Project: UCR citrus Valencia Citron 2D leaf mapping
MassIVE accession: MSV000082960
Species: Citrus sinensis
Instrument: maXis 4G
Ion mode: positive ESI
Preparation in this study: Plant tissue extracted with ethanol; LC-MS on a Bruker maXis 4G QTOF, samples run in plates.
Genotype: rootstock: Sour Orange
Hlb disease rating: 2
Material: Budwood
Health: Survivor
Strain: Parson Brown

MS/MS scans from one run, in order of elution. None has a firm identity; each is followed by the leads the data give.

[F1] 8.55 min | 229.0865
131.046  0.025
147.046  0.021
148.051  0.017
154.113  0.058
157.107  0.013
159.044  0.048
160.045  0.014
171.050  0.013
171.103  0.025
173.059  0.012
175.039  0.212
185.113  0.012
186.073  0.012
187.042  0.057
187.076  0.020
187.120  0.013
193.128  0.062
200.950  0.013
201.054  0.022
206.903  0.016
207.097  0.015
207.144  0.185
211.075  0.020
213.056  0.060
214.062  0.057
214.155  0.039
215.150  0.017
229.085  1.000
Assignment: C14H13O3+; most likely C14H12O3 as [M+H]+. No structure assigned.

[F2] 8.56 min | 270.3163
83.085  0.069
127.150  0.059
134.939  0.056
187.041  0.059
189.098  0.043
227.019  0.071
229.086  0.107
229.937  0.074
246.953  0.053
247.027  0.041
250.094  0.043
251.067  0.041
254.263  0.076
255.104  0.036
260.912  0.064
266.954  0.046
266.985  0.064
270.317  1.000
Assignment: The ion is C18H40N+. This scan alone may not settle the call.

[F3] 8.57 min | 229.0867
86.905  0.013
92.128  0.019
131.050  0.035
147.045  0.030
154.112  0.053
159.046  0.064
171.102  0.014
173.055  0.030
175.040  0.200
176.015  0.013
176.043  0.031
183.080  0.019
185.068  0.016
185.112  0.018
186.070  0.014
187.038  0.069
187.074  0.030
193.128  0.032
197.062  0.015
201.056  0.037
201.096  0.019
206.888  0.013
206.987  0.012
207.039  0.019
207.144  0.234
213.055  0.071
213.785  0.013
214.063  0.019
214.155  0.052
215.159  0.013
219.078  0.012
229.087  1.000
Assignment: The ion is C14H13O3+.
